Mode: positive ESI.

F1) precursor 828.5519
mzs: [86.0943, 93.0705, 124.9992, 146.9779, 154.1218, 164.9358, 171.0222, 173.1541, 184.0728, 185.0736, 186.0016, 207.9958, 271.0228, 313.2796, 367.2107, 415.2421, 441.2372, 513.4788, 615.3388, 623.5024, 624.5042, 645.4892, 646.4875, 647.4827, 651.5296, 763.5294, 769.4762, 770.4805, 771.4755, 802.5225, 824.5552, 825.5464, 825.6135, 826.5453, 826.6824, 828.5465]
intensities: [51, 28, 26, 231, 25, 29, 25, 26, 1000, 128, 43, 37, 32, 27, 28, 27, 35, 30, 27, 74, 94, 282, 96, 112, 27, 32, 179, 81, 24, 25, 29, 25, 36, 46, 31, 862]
ann: [null, null, null, null, null, null, null, null, null, null, null, null, null, null, null, null, null, null, null, null, null, null, "C37H70NNaO4P+", null, null, null, "C43H71NaO8P+ (C3H9N lost)", null, null, null, null, null, null, null, null, "C46H80NNaO8P+ (precursor)"]
Interpretation: Tentative composition C46H80NNaO8P+. Class: Glycerophospholipids. tR 11.3 min.

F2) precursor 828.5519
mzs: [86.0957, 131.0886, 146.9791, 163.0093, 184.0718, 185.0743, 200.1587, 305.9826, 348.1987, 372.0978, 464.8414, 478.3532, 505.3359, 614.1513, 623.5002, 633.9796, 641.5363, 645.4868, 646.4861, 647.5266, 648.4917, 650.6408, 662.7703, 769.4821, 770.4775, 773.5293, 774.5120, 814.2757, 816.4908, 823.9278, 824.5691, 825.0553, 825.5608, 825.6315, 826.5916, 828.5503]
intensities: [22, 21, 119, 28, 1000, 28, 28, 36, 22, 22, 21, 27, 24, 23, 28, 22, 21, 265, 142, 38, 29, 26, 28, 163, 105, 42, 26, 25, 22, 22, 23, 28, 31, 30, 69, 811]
ann: [null, null, null, null, null, null, null, null, null, null, null, null, null, null, null, null, null, "C43H65O4+", null, null, null, null, null, null, "C43H72NaO8P+•", null, null, null, null, null, null, null, null, null, null, "C46H80NNaO8P+ (precursor)"]
Interpretation: Tentative composition C46H80NNaO8P+. Class: Glycerophospholipids. tR 11.3 min.

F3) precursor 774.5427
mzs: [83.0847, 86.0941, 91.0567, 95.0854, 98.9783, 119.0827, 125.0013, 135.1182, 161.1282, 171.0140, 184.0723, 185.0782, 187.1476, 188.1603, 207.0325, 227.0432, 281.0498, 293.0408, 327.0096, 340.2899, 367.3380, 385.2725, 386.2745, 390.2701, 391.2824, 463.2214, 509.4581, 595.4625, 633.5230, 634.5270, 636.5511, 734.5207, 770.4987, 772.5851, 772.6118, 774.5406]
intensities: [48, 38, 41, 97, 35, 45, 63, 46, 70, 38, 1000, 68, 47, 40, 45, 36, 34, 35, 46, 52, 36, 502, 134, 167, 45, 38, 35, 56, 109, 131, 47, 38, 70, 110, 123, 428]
ann: ["C6H11+", null, null, "C7H11+", null, null, null, null, null, null, "C5H15NO4P+", null, "C14H19+", null, null, null, null, null, null, null, null, "C25H37O3+", null, null, "C24H39O4+", null, null, null, "C43H69O3+", "C39H73NO3P+", null, null, null, null, null, "C45H77NO7P+ (precursor)"]
Interpretation: Tentative composition C45H77NO7P+. Class: Glycerophospholipids. tR 11.3 min.

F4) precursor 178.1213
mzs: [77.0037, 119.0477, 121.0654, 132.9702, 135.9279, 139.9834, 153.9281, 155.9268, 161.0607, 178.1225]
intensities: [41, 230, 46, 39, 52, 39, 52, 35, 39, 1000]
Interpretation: The ion is C11H16NO+. A better scan would help confirm this. tR 11.4 min.

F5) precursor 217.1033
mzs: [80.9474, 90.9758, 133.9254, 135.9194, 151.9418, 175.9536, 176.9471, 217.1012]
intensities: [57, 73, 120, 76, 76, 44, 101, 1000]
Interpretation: Likely inorganic or metal-containing ion. A better scan would help confirm this. tR 11.4 min.

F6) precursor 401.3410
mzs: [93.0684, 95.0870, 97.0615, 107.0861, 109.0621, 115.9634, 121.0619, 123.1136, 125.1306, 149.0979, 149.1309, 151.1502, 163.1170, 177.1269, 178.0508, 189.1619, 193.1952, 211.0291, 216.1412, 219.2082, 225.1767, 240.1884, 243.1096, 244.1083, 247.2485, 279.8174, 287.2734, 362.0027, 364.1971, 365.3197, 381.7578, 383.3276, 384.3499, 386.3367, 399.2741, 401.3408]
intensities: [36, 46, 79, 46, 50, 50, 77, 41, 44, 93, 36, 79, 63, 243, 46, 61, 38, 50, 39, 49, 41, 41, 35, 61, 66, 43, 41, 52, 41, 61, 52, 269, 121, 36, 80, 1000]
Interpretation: The ion is C27H45O2+. tR 11.4 min.

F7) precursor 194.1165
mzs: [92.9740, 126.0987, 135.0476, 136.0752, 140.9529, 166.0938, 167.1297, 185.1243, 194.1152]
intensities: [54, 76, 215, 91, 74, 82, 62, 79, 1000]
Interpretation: The ion is C11H16NO2+. A better scan would help confirm this. tR 11.4 min.

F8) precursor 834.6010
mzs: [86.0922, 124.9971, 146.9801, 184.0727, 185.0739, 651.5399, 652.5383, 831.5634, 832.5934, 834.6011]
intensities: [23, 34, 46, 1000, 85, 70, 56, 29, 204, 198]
ann: [null, null, "C2H5NaO4P+", null, null, null, null, null, null, "C46H86NNaO8P+ (precursor)"]
Interpretation: Tentative composition C46H86NNaO8P+. Class: Glycerophospholipids. Another ion of the same compound would help confirm this. tR 11.5 min.

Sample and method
Organism: Mus musculus
Acquired on: maXis
Health: autism spectrum disorder model
Study: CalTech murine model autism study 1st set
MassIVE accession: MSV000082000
